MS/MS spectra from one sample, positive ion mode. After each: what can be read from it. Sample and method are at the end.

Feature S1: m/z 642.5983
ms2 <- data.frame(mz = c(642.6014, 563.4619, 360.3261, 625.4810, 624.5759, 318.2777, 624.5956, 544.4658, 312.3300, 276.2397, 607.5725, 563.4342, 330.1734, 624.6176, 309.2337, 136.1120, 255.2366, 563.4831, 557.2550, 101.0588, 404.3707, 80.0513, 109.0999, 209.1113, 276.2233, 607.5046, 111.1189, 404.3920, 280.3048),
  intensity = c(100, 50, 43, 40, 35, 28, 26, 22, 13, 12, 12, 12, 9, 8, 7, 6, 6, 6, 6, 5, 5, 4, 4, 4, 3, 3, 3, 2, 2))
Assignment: Best ion formula, uncertain: C39H80NO5+. A better scan would help confirm this. Elutes at 696 s.

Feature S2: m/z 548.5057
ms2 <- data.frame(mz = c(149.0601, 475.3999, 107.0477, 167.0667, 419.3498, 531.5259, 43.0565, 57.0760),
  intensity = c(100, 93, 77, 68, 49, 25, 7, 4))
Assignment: Composition C35H66NO3+; not identified further. A better scan would help confirm this. Elutes at 694 s.

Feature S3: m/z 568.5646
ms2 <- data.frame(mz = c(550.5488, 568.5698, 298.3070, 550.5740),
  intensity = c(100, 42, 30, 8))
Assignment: Best ion formula, uncertain: C36H74NO3+. Elutes at 715 s.

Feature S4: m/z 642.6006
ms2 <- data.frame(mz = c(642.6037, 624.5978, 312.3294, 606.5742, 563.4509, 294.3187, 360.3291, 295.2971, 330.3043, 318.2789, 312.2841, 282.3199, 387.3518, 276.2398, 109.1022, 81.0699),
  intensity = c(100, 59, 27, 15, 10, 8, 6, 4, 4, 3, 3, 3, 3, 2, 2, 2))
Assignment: Composition C39H80NO5+; not identified further. A better scan would help confirm this. Elutes at 701 s.

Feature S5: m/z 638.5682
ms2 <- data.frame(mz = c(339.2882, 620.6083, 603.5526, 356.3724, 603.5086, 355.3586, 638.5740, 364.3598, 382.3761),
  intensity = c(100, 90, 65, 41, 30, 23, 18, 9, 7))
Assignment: Composition C39H76NO5+; not identified further. A better scan would help confirm this. Elutes at 717 s.

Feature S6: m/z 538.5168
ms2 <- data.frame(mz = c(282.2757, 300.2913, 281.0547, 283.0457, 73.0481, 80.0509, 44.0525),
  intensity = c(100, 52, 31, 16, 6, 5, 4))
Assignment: Composition C34H68NO3+; not identified further. A better scan would help confirm this. Some main peaks are unassigned, so the spectrum may be mixed. Elutes at 701 s.

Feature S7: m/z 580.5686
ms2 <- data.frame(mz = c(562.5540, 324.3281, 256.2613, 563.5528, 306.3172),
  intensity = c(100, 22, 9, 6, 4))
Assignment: A weak lead: Cer 37:1;O2, C37H73NO3, [M+H]+. Elutes at 696 s.
Peaks: 306.3172 = C21H40N+; 324.3281 = C21H42NO+; 562.5540 = C37H72NO2+ (loss of H2O)

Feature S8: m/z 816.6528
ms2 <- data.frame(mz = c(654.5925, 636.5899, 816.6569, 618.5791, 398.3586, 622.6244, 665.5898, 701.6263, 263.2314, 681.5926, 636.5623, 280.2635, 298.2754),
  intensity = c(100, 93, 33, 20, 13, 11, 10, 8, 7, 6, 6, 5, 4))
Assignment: A weak lead: HexCer 40:1;O4, C46H89NO10, [M+H]+. Elutes at 710 s.
Peaks: 280.2635 = C18H34NO+; 618.5791 = C40H76NO3+; 622.6244 = C44H80N+; 636.5623 = C39H74NO5+; 636.5899 = C40H78NO4+; 665.5898 = C45H77O3+; 701.6263 = C42H85O7+; 816.6569 = C46H90NO10+ (precursor)

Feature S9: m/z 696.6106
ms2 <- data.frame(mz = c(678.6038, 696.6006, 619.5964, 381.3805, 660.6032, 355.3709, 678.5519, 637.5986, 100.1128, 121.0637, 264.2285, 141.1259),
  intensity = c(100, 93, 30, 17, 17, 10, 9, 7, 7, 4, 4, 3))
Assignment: Likely inorganic or metal-containing ion. Elutes at 703 s.

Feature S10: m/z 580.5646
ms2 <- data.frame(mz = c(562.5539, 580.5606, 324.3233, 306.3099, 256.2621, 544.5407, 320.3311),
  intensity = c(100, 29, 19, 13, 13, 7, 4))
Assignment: A weak lead: Cer 37:1;O2, C37H73NO3, [M+H]+. Elutes at 706 s.
Peaks: 256.2621 = C16H34NO+; 320.3311 = C22H42N+; 562.5539 = C37H72NO2+ (loss of H2O); 580.5606 = C37H74NO3+ (precursor)

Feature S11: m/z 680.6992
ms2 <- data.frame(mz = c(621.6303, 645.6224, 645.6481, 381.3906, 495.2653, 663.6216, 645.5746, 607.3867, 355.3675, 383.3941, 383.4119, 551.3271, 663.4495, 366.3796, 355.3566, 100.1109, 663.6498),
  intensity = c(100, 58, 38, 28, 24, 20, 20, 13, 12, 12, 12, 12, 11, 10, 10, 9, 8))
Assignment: Losses from the precursor: C3H9N to 621.6303. Low-mass fragments fit 100.1109 C6H14N+. No confident formula. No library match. Elutes at 708 s.

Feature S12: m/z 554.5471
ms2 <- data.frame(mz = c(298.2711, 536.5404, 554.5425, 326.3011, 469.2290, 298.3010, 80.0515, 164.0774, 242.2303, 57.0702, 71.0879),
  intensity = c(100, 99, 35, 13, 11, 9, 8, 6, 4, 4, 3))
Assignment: Best ion formula, uncertain: C35H72NO3+. A better scan would help confirm this. Elutes at 710 s.

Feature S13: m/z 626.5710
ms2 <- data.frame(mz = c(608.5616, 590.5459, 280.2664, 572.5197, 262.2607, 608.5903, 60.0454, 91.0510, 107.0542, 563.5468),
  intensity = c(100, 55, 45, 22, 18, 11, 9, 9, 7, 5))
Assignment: Composition C38H76NO5+; not identified further. A better scan would help confirm this. Elutes at 699 s.

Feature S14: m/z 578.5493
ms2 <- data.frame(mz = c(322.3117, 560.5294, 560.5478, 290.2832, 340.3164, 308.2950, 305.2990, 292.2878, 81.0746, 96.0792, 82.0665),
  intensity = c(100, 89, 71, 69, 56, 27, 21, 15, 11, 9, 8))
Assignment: Composition C37H72NO3+; not identified further. A better scan would help confirm this. Elutes at 703 s.

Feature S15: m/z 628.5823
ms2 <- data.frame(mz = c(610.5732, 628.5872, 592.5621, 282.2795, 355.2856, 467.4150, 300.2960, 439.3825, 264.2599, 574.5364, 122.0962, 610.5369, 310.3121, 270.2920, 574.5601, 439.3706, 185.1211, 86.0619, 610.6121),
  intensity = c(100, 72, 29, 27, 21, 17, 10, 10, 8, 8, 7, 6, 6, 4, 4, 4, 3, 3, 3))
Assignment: A weak lead: Cer 38:0;O4, C38H77NO5, [M+H]+. Elutes at 720 s.
Peaks: 122.0962 = C8H12N+; 282.2795 = C18H36NO+; 310.3121 = C20H40NO+; 574.5364 = C34H72NO5+ (loss of C4H6); 574.5601 = C38H72NO2+ (loss of 3 H2O); 592.5621 = C38H74NO3+ (loss of 2 H2O); 610.5732 = C38H76NO4+ (loss of H2O); 628.5872 = C38H78NO5+ (precursor)

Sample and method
MS platform: TripleTOF 5600
This injection: run type: pooled QC; method: positive mode, TripleTOF 5600
Data set: Nitrogen deposition soil samples
Tags: untargeted soil metabolomics
Accession: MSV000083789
